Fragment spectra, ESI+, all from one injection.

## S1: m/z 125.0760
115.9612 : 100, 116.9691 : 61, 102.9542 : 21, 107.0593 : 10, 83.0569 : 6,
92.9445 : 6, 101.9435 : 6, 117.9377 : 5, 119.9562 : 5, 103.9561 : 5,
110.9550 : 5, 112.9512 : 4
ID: Likely inorganic or metal-containing ion. Confidence 0.80. It comes off at 7.5 min.

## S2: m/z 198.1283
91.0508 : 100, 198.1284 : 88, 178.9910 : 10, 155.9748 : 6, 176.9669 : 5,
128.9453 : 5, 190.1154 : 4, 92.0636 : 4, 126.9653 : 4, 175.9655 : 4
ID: The ion is C14H16N+. This scan alone may not settle the call. Much of the strong signal is not assigned to this ion. It comes off at 7.5 min.

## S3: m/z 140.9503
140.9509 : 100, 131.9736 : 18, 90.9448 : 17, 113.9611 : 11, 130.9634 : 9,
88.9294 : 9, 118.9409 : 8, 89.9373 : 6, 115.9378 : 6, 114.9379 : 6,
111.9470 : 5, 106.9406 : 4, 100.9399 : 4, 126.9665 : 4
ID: Likely inorganic or metal-containing ion. This scan alone may not settle the call. Confidence 0.75. It comes off at 7.6 min.

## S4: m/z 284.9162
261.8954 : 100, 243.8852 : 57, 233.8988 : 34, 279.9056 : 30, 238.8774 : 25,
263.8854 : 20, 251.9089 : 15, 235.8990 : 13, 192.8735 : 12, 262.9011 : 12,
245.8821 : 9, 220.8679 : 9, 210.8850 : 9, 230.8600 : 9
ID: Likely inorganic or metal-containing ion. Confidence 0.80. It comes off at 7.3 min.

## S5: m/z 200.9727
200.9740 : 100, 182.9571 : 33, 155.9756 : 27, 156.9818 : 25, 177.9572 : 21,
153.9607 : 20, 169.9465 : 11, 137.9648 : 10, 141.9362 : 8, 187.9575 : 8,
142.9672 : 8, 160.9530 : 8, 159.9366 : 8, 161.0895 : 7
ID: Likely inorganic or metal-containing ion. This scan alone may not settle the call. Confidence 0.78. It comes off at 7.5 min.

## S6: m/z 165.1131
165.1122 : 100 = C8H13N4+ (precursor), 148.0868 : 22 = C8H10N3+ (loss of NH3), 124.0851 : 16 = C6H10N3+ (loss of C2H3N), 137.0900 : 5, 95.0424 : 5,
83.0584 : 4 = C4H7N2+ (loss of C4H6N2), 121.0722 : 4, 149.0759 : 3, 125.1068 : 3 = C7H13N2+ (loss of CN2), 125.0790 : 2,
147.9535 : 2, 149.1080 : 2, 163.0827 : 2, 107.0569 : 2
ID: The ion is C8H13N4+. This scan alone may not settle the call. Confidence 0.98. It comes off at 7.5 min.

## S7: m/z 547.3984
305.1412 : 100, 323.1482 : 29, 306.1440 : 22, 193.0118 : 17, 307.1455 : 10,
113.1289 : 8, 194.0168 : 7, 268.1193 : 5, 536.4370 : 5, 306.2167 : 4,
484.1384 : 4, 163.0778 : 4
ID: The ion is C33H55O6+. This scan alone may not settle the call. It comes off at 7.2 min.

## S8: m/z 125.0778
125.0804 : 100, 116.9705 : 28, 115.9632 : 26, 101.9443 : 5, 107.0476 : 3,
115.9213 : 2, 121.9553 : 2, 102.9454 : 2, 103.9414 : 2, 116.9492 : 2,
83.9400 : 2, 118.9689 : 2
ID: Likely inorganic or metal-containing ion. Confidence 0.80. It comes off at 7.5 min.

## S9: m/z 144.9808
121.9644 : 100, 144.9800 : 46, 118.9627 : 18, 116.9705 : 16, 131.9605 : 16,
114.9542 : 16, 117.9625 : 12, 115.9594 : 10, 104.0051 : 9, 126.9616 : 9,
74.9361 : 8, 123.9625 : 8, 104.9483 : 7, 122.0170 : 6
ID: Likely inorganic or metal-containing ion. This scan alone may not settle the call. Confidence 0.78. It comes off at 7.5 min.

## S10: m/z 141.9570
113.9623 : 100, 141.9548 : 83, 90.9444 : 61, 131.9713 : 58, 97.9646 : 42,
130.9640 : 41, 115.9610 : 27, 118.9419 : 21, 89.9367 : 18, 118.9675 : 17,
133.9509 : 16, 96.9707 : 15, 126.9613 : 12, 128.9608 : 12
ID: Likely inorganic or metal-containing ion. Confidence 0.80. It comes off at 7.5 min.

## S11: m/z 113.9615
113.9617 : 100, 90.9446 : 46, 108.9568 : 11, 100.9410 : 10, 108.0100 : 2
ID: Likely inorganic or metal-containing ion. Confidence 0.80. It comes off at 7.5 min.

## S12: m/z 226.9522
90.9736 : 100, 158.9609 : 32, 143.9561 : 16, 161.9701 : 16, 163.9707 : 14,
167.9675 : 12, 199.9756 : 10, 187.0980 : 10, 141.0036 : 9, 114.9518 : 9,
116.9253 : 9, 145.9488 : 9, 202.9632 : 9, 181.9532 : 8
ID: Reads as salt cluster ion (C3HO4F3Na3+). This scan alone may not settle the call. Confidence 0.95. It comes off at 7.5 min.

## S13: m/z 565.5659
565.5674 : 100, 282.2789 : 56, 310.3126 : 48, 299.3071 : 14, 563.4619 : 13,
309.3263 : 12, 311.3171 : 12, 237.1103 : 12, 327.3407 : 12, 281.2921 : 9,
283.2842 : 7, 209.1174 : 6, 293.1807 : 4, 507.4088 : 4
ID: Likely N-[2-(hexadecanoylamino)ethyl]octadecanamide, CCCCCCCCCCCCCCCCCC(=O)NCCNC(=O)CCCCCCCCCCCCCCC or a close isomer (C36H72N2O2, [M+H]+). It comes off at 7.4 min.

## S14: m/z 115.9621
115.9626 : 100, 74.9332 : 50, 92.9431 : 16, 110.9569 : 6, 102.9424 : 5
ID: Likely inorganic or metal-containing ion. This scan alone may not settle the call. Confidence 0.71. It comes off at 7.5 min.

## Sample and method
Organism or sample type: Homo sapiens
Instrument: maXis
Run details: clinical group: healthy; material: feces
Data set: DrugMetabolism
